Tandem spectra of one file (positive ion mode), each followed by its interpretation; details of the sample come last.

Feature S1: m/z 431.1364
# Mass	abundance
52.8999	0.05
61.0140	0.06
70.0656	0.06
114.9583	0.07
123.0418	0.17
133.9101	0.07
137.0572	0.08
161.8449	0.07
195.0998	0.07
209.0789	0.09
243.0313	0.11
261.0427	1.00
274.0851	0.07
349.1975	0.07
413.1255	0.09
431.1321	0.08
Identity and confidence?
Formula candidates: C18H24N4NaO5S+ (score 0.12, explains 69%). By mass alone: 70.0656 C4H8N+. It comes off at 194 s.

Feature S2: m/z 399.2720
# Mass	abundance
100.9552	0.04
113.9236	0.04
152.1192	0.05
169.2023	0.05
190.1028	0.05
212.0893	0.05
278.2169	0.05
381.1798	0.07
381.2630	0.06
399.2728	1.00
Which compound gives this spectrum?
Ion formula probably C20H40NaO6+. A better scan would help confirm this. It comes off at 194 s.

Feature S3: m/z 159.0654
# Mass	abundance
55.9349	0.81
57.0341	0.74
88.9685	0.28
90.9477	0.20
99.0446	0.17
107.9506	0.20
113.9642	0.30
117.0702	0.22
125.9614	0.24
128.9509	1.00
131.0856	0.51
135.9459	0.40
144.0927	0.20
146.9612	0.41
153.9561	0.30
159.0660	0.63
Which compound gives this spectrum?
Ion formula probably C7H11O4+. May be an in-source fragment. Some main peaks are unassigned, so the spectrum may be mixed. It comes off at 175 s.

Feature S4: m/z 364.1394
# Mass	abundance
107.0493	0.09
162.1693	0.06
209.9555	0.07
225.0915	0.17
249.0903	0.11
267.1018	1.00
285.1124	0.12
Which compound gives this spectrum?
Ion C18H22NO7+, likely [M+NH4]+ of C18H18O7; structure open. A better scan would help confirm this. Estimated probability 0.88. It comes off at 180 s.
Candidates for C18H18O7 [M+NH4]+, with the chance of each: Inumakilactone B, C=CC1OC(=O)C=C2C3(C)C4OC4C(O)C4(C)C(=O)OC(C43)C3OC213 0.10; Icacenone, O=C1CC2C(CC3OC(=O)C4C3C23COC4(O)C(O)C3)c2occc21 0.03; O=C(O)CCCC1=C(CCCC(=O)O)C(=O)c2c(O)cccc2C1=O 0.03; something else 0.84
Annotated peaks: m/z 285.1124 C17H17O4+ loss of CH5NO3; m/z 267.1018 C17H15O3+ loss of CH7NO4; m/z 225.0915 C15H13O2+ loss of C3H9NO5; m/z 107.0493 C7H7O+

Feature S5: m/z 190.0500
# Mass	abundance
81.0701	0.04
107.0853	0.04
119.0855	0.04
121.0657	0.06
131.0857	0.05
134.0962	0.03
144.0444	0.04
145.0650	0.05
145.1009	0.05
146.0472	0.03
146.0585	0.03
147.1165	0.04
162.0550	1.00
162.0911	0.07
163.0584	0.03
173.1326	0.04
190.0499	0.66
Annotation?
[M+H]+ of C10H7NO3; best candidate, uncertain: Kynurenic acid, O=C(O)c1cc(=O)c2ccccc2[nH]1. Likely class: Quinolines and derivatives. Estimated probability 0.52. It comes off at 183 s.
Candidates for C10H7NO3 [M+H]+, with the chance of each: Kynurenic acid, O=C(O)c1cc(=O)c2ccccc2[nH]1 0.52; 8-hydroxy-2-quinolinecarboxylic acid, O=C(O)c1ccc2cccc(O)c2n1 0.07; something else 0.41
Annotated peaks: m/z 190.0499 C10H8NO3+ (precursor); m/z 162.0550 C9H8NO2+ loss of CO

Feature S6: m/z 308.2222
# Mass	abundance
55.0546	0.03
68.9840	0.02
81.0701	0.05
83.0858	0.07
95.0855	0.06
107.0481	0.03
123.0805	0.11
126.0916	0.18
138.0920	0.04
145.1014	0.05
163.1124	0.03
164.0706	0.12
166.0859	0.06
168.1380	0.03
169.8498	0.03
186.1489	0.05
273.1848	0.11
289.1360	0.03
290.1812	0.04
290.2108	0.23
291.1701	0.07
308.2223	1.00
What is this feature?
Composition C18H30NO3+; not identified further. Estimated probability 0.99. It comes off at 186 s.
Annotated peaks: m/z 308.2223 C18H30NO3+ (precursor); m/z 273.1848 C18H25O2+ loss of H2O + NH3; m/z 186.1489 C10H20NO2+ loss of C8H10O; m/z 168.1380 C10H18NO+ loss of C8H12O2; m/z 166.0859 C9H12NO2+ loss of C9H18O; m/z 164.0706 C9H10NO2+ loss of C9H20O; m/z 163.1124 C11H15O+ loss of C7H15NO2; m/z 145.1014 C11H13+ loss of C7H17NO3; m/z 138.0920 C8H12NO+ loss of C10H18O2; m/z 126.0916 C7H12NO+ loss of C11H18O2; m/z 123.0805 C8H11O+ loss of C10H19NO2; m/z 95.0855 C7H11+; m/z 83.0858 C6H11+; m/z 81.0701 C6H9+; m/z 55.0546 C4H7+

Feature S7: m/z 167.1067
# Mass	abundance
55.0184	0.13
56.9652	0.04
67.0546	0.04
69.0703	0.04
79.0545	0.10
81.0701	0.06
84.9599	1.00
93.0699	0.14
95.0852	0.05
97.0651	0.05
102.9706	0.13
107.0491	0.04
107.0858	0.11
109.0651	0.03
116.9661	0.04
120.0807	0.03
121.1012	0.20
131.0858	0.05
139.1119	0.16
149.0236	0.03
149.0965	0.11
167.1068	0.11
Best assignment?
Composition C10H15O2+; not identified further. Some main peaks are unassigned, so the spectrum may be mixed. It comes off at 181 s.

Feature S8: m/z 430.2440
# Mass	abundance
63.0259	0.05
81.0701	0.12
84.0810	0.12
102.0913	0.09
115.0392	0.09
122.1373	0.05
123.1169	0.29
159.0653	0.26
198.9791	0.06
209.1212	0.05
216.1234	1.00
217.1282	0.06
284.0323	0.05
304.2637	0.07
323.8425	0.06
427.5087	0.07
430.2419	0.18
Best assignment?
[M+H]+ of C21H35NO8, probably COC(=O)CCC(=O)OCCN1C(C)(C)CC(OC(=O)CCC(=O)OC)CC1(C)C. Estimated probability 0.76. It comes off at 185 s.
Candidates for C21H35NO8 [M+H]+, with the chance of each: COC(=O)CCC(=O)OCCN1C(C)(C)CC(OC(=O)CCC(=O)OC)CC1(C)C 0.76; something else 0.24
Annotated peaks: m/z 430.2419 C21H36NO8+ (precursor); m/z 216.1234 C10H18NO4+; m/z 159.0653 C7H11O4+ (piece *CCOC(=O)CCC(=O)OC); m/z 123.1169 C9H15+; m/z 115.0392 C5H7O3+ (piece *C(=O)CCC(=O)OC); m/z 102.0913 C5H12NO+; m/z 84.0810 C5H10N+ tetrahydropyridinium (piperidine type); m/z 81.0701 C6H9+

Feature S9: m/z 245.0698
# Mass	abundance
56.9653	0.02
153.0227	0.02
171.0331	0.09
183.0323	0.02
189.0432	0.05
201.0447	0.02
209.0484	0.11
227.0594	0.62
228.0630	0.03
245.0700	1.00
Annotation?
Reads as metal adduct ion. Estimated probability 0.92. It comes off at 193 s.

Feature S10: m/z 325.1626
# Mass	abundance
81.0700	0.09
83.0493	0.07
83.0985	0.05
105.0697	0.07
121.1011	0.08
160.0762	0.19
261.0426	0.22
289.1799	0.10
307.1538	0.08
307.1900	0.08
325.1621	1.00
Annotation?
Ion formula probably C15H26NaO6+. A better scan would help confirm this. It comes off at 192 s.

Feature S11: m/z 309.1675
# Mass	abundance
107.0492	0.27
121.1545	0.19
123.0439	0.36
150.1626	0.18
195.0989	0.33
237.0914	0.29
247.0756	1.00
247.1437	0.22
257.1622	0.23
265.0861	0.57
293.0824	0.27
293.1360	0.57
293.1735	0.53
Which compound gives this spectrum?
By mass alone: 123.0439 C7H7O2+, 107.0492 C7H7O+. It comes off at 202 s.

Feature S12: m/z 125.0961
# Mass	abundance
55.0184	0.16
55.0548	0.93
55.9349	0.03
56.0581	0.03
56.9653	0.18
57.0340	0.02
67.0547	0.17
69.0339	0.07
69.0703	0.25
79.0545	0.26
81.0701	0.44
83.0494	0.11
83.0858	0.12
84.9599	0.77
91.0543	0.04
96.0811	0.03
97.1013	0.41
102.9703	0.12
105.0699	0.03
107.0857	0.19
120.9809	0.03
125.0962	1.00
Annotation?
Ion C8H13O+, likely [M+H]+ of C8H12O; structure open. Estimated probability 0.79. It comes off at 191 s.
Annotated peaks: m/z 125.0962 C8H13O+ (precursor); m/z 107.0857 C8H11+ loss of H2O; m/z 97.1013 C7H13+ loss of CO; m/z 83.0858 C6H11+ loss of C2H2O; m/z 83.0494 C5H7O+ loss of C3H6; m/z 81.0701 C6H9+ loss of C2H4O; m/z 79.0545 C6H7+ loss of C2H6O; m/z 69.0703 C5H9+ loss of C3H4O; m/z 69.0339 C4H5O+ loss of C4H8; m/z 67.0547 C5H7+ loss of C3H6O; m/z 55.0548 C4H7+ loss of C4H6O; m/z 55.0184 C3H3O+ loss of C5H10

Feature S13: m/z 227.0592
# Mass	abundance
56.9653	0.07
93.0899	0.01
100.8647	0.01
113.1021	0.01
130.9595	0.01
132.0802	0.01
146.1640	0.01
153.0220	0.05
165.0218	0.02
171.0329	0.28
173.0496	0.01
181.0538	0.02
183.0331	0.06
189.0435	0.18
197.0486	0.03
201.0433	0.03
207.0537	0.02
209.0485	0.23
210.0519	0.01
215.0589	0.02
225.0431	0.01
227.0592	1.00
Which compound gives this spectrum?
Reads as metal adduct ion. Estimated probability 0.97. It comes off at 194 s.

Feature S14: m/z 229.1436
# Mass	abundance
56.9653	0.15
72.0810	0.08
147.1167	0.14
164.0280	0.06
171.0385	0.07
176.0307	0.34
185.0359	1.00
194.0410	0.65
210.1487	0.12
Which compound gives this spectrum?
Ion formula probably C12H21O4+. Another ion of the same compound would help confirm this. Some main peaks are unassigned, so the spectrum may be mixed. It comes off at 201 s.

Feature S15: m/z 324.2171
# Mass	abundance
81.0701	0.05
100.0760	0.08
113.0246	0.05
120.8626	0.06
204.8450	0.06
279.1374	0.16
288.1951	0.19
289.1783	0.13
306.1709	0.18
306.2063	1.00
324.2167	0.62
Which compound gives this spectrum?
Ion C18H30NO4+, likely [M+H]+ of C18H29NO4; structure open. Estimated probability 0.84. It comes off at 199 s.
Annotated peaks: m/z 324.2167 C18H30NO4+ (precursor); m/z 306.2063 C18H28NO3+ loss of H2O; m/z 100.0760 C5H10NO+; m/z 81.0701 C6H9+

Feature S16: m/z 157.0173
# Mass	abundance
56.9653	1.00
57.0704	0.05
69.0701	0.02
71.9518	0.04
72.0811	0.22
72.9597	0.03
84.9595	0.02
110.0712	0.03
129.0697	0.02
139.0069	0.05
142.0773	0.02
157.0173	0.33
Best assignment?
Reads as inorganic or metal-containing ion. Estimated probability 0.80. It comes off at 193 s.

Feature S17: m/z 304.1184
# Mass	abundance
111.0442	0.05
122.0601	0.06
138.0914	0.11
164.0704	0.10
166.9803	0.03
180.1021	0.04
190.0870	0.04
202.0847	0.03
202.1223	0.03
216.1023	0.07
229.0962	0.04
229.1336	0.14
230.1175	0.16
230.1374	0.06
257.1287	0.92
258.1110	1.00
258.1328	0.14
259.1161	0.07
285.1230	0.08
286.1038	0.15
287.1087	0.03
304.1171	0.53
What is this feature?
Precursor loses C2H2O3 to 230.1175. By mass alone: 138.0914 C8H12NO+, 122.0601 C7H8NO+. It comes off at 200 s.

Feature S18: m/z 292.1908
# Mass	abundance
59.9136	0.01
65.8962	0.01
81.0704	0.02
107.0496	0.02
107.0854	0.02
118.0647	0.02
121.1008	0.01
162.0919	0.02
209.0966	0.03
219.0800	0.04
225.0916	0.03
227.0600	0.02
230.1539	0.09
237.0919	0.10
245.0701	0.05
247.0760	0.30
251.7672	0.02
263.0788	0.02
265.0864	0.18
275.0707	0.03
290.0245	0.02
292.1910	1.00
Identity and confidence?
By mass alone: 107.0854 C8H11+, 107.0496 C7H7O+, 81.0704 C6H9+. It comes off at 193 s.

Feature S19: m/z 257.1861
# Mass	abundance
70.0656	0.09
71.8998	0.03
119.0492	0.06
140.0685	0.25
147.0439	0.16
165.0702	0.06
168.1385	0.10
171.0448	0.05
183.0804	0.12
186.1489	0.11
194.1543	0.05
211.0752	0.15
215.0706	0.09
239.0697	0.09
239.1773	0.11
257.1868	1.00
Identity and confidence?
Ion formula probably C13H25N2O3+. A better scan would help confirm this. It comes off at 180 s.

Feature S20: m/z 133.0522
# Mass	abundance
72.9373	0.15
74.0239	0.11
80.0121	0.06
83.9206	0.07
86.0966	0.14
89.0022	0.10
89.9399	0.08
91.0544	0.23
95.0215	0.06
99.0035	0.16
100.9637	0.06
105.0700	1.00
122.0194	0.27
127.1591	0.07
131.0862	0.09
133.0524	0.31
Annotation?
By mass alone: 91.0544 C7H7+. Often a marker: 91.0544 (benzyl or tropylium); isomers are possible. It comes off at 187 s.

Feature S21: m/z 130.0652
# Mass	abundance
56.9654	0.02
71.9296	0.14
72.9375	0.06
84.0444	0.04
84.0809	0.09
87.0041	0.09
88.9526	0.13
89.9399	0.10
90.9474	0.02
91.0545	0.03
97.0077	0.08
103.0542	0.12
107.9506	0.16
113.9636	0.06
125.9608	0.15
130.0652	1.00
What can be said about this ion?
Ion formula probably C9H8N+. It comes off at 187 s.

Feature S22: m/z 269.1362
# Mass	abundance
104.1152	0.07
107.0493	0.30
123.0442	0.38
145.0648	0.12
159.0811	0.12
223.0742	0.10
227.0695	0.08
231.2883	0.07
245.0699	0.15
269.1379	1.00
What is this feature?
Unknown. It comes off at 188 s.

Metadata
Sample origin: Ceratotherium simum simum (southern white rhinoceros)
Acquired on: Q Exactive
Sample metadata: health: healthy; material: feces; setting: zoo; method: C18 reverse phase, positive ESI, Q Exactive; latitude and longitude as deposited: 32.88 N, 117.23 W; sex: female; extract: methanol-water (1:1)
Data set: SD Zoo - Rhino fecal samples 2019
